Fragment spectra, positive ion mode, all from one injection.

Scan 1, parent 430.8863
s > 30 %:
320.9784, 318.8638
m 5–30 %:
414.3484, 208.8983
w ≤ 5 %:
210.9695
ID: Likely inorganic or metal-containing ion. A better scan would help confirm this. RT = 2549 s

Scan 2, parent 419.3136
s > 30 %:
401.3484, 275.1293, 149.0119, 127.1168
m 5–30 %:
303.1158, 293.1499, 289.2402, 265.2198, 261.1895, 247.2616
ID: Ion formula C26H43O4+; adduct and structure open. A better scan would help confirm this. Some main peaks are unassigned, so the spectrum may be mixed. RT = 2557 s

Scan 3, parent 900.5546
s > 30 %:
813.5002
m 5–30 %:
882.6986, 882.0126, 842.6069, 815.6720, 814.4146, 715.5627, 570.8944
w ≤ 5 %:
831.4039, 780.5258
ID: Ion formula probably C47H83NO13P+. Another ion of the same compound would help confirm this. RT = 2563 s

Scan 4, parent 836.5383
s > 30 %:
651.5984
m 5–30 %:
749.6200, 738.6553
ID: Ion formula probably C46H79NO10P+. A better scan would help confirm this. RT = 2564 s

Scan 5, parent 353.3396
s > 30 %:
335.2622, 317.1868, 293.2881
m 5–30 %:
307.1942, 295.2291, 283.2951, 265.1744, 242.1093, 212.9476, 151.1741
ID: Ion formula C23H45O2+; adduct and structure open. A better scan would help confirm this. RT = 2566 s

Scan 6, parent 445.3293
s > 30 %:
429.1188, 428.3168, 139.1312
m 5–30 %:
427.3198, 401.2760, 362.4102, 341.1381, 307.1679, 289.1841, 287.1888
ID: Ion formula probably C28H45O4+. A better scan would help confirm this. Some main peaks are unassigned, so the spectrum may be mixed. RT = 2567 s

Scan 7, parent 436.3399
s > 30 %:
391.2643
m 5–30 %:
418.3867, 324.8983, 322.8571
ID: Ion formula probably C26H46NO4+. A better scan would help confirm this. Some main peaks are unassigned, so the spectrum may be mixed. RT = 2573 s

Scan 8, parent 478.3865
s > 30 %:
149.0226 [C8H5O3+]
m 5–30 %:
466.7168, 255.8792, 191.9287, 173.9609, 103.1242
ID: Ion formula probably C29H52NO4+. RT = 2577 s

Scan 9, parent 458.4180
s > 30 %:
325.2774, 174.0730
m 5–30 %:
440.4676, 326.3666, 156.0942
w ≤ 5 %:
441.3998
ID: Ion formula C27H56NO4+; adduct and structure open. A better scan would help confirm this. Some main peaks are unassigned, so the spectrum may be mixed. RT = 2585 s

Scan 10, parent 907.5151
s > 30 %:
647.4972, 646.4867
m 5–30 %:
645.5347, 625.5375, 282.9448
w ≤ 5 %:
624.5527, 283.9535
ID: Ion formula probably C47H79NaO13P+. The selected precursor is its M+2 isotope peak. RT = 2592 s

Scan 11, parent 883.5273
s > 30 %:
623.5604 [C39H75O5+]
m 5–30 %:
698.4546 [C45H62O6+•], 641.5980, 367.2590 [C18H40O5P+], 313.2378 [C18H33O4+]
w ≤ 5 %:
293.2216
ID: Likely the lipid PI 38:6 (C47H79O13P, [M+H]+). A better scan would help confirm this. RT = 2593 s

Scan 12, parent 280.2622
s > 30 %:
280.2625 [precursor], 263.2361 [C18H31O+ loss of NH3], 245.2254 [C18H29+ loss of H2O + NH3]
m 5–30 %:
165.1632 [C12H21+ loss of C6H13NO], 149.1320 [C11H17+ loss of C7H17NO], 135.1164 [C10H15+ loss of C8H19NO], 128.1066 [C7H14NO+ loss of C11H20], 123.1164 [C9H15+ loss of C9H19NO], 109.1009 [C8H13+ loss of C10H21NO], 95.0853 [C7H11+ loss of C11H23NO]
ID: Likely the lipid FA 18:2 amide (C18H33NO, [M+H]+). RT = 2594 s

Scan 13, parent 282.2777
s > 30 %:
282.2782 [precursor], 265.2517 [C18H33O+ loss of NH3], 247.2411 [C18H31+ loss of H2O + NH3]
m 5–30 %:
149.1319 [C11H17+ loss of C7H19NO], 135.1164 [C10H15+ loss of C8H21NO], 128.1066 [C7H14NO+ loss of C11H22], 114.0910 [C6H12NO+ loss of C12H24], 111.1166 [C8H15+ loss of C10H21NO], 97.1009 [C7H13+ loss of C11H23NO], 95.0853 [C7H11+ loss of C11H25NO]
ID: A weak lead: FA 18:1 amide, C18H35NO, [M+H]+. RT = 2600 s

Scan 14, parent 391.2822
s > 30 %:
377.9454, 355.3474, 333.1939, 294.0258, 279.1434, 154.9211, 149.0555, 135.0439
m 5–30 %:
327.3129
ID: Ion formula probably C24H39O4+. RT = 2601 s

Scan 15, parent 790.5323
s > 30 %:
649.5169 [C43H69O4+ loss of C2H8NO4P], 365.2461 [C25H33O2+], 341.3033 [C21H41O3+], 309.2200 [C22H29O+]
m 5–30 %:
790.5362 [precursor], 291.2098 [C22H27+], 267.2094 [C20H27+], 184.0724 [C5H15NO4P+], 131.0848 [C10H11+], 95.0852 [C7H11+]
ID: Ion formula probably C45H77NO8P+. RT = 2608 s

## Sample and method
Species: Mus musculus
Mass spectrometer: LTQ Orbitrap Velos
Treatment: West Nile virus E218A mutant
Extract: MPLEx chloroform/methanol, lipid phase
Method: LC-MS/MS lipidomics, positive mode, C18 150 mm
Strain: C57BL/6J
Time: 2 days
Material: brain cortex
Dataset: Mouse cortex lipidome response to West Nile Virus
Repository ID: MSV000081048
